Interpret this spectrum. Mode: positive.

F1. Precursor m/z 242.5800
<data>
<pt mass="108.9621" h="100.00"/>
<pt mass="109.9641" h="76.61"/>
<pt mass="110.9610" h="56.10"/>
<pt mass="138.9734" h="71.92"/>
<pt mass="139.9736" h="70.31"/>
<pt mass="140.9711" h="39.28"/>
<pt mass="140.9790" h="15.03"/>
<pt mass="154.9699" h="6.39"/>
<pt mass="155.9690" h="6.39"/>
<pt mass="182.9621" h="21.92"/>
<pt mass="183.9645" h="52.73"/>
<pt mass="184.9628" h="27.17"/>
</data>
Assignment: Likely inorganic or metal-containing ion. Estimated probability 0.65. Eluted at 0.3 min.

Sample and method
Source given for the study: cover crops
Study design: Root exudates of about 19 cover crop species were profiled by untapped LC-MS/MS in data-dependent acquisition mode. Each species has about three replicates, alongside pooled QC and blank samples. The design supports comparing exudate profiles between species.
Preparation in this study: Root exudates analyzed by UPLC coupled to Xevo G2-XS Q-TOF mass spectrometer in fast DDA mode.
Material: root exudate
Title: CoverCrop RootExudates LCMS/MS DDA
Repository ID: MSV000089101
